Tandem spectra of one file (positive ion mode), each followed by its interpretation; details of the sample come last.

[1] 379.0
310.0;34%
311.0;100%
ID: Likely inorganic or metal-containing ion. This scan alone may not settle the call. Retention 9.3 min. Collision energy 35.

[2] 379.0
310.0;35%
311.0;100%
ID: Likely inorganic or metal-containing ion. This scan alone may not settle the call. Retention 9.3 min. Collision energy 35.

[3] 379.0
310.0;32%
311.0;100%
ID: Likely inorganic or metal-containing ion. This scan alone may not settle the call. Retention 9.3 min. Collision energy 35.

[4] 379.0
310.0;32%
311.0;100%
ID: Likely inorganic or metal-containing ion. This scan alone may not settle the call. Retention 9.4 min. Collision energy 35.

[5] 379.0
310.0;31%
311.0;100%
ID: Likely inorganic or metal-containing ion. This scan alone may not settle the call. Retention 9.4 min. Collision energy 35.

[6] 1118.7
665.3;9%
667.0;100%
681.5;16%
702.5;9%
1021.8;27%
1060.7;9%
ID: Best ion formula, uncertain: C60H96N9O11+. This ion alone may not settle the call. Retention 9.8 min. Collision energy 35.

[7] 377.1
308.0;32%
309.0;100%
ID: Likely inorganic or metal-containing ion. This scan alone may not settle the call. The spectrum may be mixed. Retention 10.1 min. Collision energy 35.

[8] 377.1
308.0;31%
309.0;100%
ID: Likely inorganic or metal-containing ion. This scan alone may not settle the call. The spectrum may be mixed. Retention 10.2 min. Collision energy 35.

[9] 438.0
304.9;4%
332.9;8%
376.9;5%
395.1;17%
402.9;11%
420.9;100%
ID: Likely inorganic or metal-containing ion. Retention 10.2 min. Collision energy 35.

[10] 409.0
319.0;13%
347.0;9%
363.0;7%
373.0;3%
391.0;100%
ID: Likely inorganic or metal-containing ion. This scan alone may not settle the call. Retention 10.3 min. Collision energy 35.

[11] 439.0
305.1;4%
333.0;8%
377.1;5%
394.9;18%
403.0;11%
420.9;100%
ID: Likely inorganic or metal-containing ion. This scan alone may not settle the call. Retention 10.3 min. Collision energy 35.

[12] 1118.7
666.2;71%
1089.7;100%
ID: Best ion formula, uncertain: C60H96N9O11+. This ion alone may not settle the call. Retention 10.7 min. Collision energy 35.

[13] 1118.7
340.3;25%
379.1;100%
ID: Best ion formula, uncertain: C60H96N9O11+. This ion alone may not settle the call. Retention 10.8 min. Collision energy 35.

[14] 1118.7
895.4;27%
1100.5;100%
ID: Best ion formula, uncertain: C60H96N9O11+. This ion alone may not settle the call. Retention 11.0 min. Collision energy 35.

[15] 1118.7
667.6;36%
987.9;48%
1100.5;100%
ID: Best ion formula, uncertain: C60H96N9O11+. This ion alone may not settle the call. Retention 11.1 min. Collision energy 35.

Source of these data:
Source given for the study: Brassica oleracea var. capitata
Mass spectrometer: LTQ-FT (Thermo Fisher Scientific)
Sample metadata: cultivar: Satsukiou; tissue: leaf; organism: Brassica oleracea var. capitata
Dataset: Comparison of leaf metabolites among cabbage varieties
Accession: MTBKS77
